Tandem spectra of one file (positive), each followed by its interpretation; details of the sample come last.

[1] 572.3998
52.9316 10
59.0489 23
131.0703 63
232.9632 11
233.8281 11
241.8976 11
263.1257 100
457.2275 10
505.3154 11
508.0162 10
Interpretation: Ion formula C27H58NO11+; adduct and structure open. This scan alone may not settle the call. Observed at 14.4 min.

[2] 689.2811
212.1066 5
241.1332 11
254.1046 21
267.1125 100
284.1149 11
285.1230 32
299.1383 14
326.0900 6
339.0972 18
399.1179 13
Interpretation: Best ion formula, uncertain: C36H41N4O10+. Observed at 14.4 min.
Fragment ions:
399.1179 C20H19N2O7+
339.0972 C18H15N2O5+
299.1383 C17H19N2O3+
285.1230 C16H17N2O3+
284.1149 C16H16N2O3+•
267.1125 C16H15N2O2+
254.1046 C15H14N2O2+•
241.1332 C15H17N2O+
212.1066 C14H14NO+

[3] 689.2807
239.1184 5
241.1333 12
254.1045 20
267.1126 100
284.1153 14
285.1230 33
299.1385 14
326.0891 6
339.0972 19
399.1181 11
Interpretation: Best ion formula, uncertain: C36H41N4O10+. Observed at 14.4 min.
Fragment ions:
399.1181 C20H19N2O7+
339.0972 C18H15N2O5+
299.1385 C17H19N2O3+
285.1230 C16H17N2O3+
284.1153 C16H16N2O3+•
267.1126 C16H15N2O2+
254.1045 C15H14N2O2+•
241.1333 C15H17N2O+
239.1184 C15H15N2O+

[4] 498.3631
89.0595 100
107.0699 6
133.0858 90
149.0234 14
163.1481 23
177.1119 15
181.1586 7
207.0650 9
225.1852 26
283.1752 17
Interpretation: C24H52NO9+; most likely C24H48O9 as [M+NH4]+. No structure assigned. Observed at 14.5 min.
Fragment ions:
283.1752 C12H27O7+
225.1852 C14H25O2+
207.0650 C11H11O4+
181.1586 C12H21O+
177.1119 C8H17O4+
163.1481 C12H19+
149.0234 C8H5O3+
133.0858 C6H13O3+
107.0699 C4H11O3+
89.0595 C4H9O2+

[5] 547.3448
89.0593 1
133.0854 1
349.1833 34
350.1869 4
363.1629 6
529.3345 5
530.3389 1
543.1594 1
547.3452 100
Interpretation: C26H52NaO10+; most likely C26H52O10 as [M+Na]+. No structure assigned. Observed at 14.5 min.
Fragment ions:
547.3452 precursor
529.3345 C26H50NaO9+ (loss of H2O)
363.1629 C14H28NaO9+
349.1833 C14H30NaO8+
89.0593 C4H9O2+

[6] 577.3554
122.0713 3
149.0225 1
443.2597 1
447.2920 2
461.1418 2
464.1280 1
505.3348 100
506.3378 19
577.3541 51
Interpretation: C27H54NaO11+; most likely C27H54O11 as [M+Na]+. No structure assigned. This scan alone may not settle the call. Observed at 14.5 min.
Ranked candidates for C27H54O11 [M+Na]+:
CC(O)COC(C)COC(C)COC(C)COC(C)COC(C)COC(C)COC(C)COCCC(=O)O (0.23)
CCCCCCCCOCCOCCOCCOCCOCCOCCOCCOCCOCCC(=O)O (0.22)
something else (0.55)

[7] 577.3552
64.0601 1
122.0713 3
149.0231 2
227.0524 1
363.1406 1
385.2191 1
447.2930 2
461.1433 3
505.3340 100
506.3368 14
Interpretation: C27H54NaO11+; most likely C27H54O11 as [M+Na]+. No structure assigned. Another ion of the same compound would help confirm this. Observed at 14.5 min.
Fragment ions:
505.3340 C24H50NaO9+ (loss of C3H4O2)

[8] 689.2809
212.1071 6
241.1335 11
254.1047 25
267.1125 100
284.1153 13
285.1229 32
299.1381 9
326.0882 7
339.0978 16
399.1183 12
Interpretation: Best ion formula, uncertain: C36H41N4O10+. Observed at 14.6 min.
Fragment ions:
399.1183 C20H19N2O7+
339.0978 C18H15N2O5+
299.1381 C17H19N2O3+
285.1229 C16H17N2O3+
284.1153 C16H16N2O3+•
267.1125 C16H15N2O2+
254.1047 C15H14N2O2+•
241.1335 C15H17N2O+
212.1071 C14H14NO+

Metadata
Source given for the study: environmental samples
MS platform: Q Exactive
Preparation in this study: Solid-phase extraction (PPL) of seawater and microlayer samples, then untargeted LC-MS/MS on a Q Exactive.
Extract: solid-phase extraction (PPL)
Setting: seaspray mesocosm
Material: dissolved organic matter
Title: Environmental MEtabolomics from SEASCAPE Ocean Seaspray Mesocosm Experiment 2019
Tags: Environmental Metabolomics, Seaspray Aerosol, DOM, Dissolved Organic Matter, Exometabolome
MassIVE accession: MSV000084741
